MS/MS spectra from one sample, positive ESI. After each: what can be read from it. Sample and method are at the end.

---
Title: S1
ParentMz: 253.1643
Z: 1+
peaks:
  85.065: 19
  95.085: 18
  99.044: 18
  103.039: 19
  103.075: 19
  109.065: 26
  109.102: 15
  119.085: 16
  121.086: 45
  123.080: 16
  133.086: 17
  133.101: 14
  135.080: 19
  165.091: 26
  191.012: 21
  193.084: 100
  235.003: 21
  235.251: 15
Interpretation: Ion C11H25O6+, likely [M+H]+ of C11H24O6; structure open. A better scan would help confirm this. Estimated probability 0.90. Eluted at 70 s.
Peak formulas, by exact mass: 85.065: C5H9O+ | 95.085: C7H11+ | 99.044: C5H7O2+ | 103.039: C4H7O3+ | 103.075: C5H11O2+ | 109.065: C7H9O+ | 109.102: C8H13+ | 119.085: C9H11+ | 133.086: C6H13O3+ | 133.101: C10H13+ | 165.091: C10H13O2+

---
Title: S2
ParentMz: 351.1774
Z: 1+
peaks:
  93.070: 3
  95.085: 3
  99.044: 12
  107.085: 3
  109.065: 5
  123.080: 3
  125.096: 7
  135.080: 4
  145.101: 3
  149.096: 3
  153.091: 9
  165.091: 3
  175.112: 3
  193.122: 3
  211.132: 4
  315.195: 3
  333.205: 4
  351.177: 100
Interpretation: Best ion formula, uncertain: C17H28NaO6+. A better scan would help confirm this. Estimated probability 0.90. Eluted at 218 s.
Peak formulas, by exact mass: 93.070: C7H9+ | 95.085: C7H11+ | 99.044: C5H7O2+ | 107.085: C8H11+ | 109.065: C7H9O+ | 145.101: C11H13+ | 149.096: C10H13O+ | 153.091: C9H13O2+ | 165.091: C10H13O2+ | 175.112: C12H15O+ | 193.122: C12H17O2+ | 211.132: C12H19O3+ | 351.177: precursor

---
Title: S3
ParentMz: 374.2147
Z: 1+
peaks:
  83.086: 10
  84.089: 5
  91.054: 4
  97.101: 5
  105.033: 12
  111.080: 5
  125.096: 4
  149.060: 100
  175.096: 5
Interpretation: Fragments with one fitting formula: 111.080 C7H11O+, 83.086 C6H11+. Candidate ion formulas, none certain: C16H33NNaO7+, score 0.11. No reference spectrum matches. Eluted at 251 s.

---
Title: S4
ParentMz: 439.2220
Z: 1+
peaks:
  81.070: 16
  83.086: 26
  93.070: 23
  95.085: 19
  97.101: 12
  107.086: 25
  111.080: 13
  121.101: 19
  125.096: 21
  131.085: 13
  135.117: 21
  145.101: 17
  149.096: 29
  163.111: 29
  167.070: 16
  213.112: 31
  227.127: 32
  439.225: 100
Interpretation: Fragments with one fitting formula: 163.111 C11H15O+, 149.096 C10H13O+, 145.101 C11H13+, 135.117 C10H15+, 131.085 C10H11+, 111.080 C7H11O+, 107.086 C8H11+, 97.101 C7H13+, 95.085 C7H11+, 93.070 C7H9+, 83.086 C6H11+, 81.070 C6H9+. No formula scored well. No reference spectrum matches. Eluted at 267 s.

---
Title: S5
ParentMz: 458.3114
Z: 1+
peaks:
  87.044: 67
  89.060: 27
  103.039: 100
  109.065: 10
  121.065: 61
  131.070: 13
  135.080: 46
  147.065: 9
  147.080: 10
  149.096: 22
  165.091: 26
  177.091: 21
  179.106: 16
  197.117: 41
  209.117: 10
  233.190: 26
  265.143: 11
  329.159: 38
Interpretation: Ion C24H44NO7+, likely [M+NH4]+ of C24H40O7; structure open. Estimated probability 0.83. Eluted at 362 s.
Peak formulas, by exact mass: 87.044: C4H7O2+ | 103.039: C4H7O3+ | 109.065: C7H9O+ | 121.065: C8H9O+ | 131.070: C6H11O3+ | 147.065: C6H11O4+ | 147.080: C10H11O+ | 149.096: C10H13O+ | 165.091: C10H13O2+ | 177.091: C11H13O2+ | 179.106: C11H15O2+ | 197.117: C11H17O3+ | 209.117: C12H17O3+ | 233.190: C16H25O+ | 329.159: C16H25O7+
Structure candidates for C24H40O7 [M+NH4]+, most likely first: CC(C)(C)CC(C)(C)c1ccc(OCCOCCOCCOCCOCC(=O)O)cc1 (in silico) 0.12 | CCCCCC(C)(C)c1ccc(OCCOCCOCCOCCOCC(=O)O)cc1 0.10 | not listed 0.78

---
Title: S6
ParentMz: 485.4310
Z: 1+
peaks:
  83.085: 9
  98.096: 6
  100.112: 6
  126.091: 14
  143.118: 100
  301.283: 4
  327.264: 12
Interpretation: [M+H]+ of C28H56N2O4; a weak lead is decyl N-[6-(decoxycarbonylamino)hexyl]carbamate, CCCCCCCCCCOC(=O)NCCCCCCNC(=O)OCCCCCCCCCC or something close to it. Likely class: Carboxylic acids and derivatives. Estimated probability 0.50. Eluted at 509 s.
Peak formulas, by exact mass: 83.085: C6H11+ | 98.096: C6H12N+ | 100.112: C6H14N+ | 126.091: C7H12NO+ | 143.118: C7H15N2O+ | 301.283: C17H37N2O2+ | 327.264: C18H35N2O3+
Structure candidates for C28H56N2O4 [M+H]+, most likely first: decyl N-[6-(decoxycarbonylamino)hexyl]carbamate, CCCCCCCCCCOC(=O)NCCCCCCNC(=O)OCCCCCCCCCC 0.50 | not listed 0.50

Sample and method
Species named by the depositors: Homo sapiens
MS platform: Q Exactive
Preparation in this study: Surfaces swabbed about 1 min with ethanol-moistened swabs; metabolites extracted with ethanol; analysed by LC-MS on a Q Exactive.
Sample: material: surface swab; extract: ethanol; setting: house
Title: Homechem LCMS data
Keywords: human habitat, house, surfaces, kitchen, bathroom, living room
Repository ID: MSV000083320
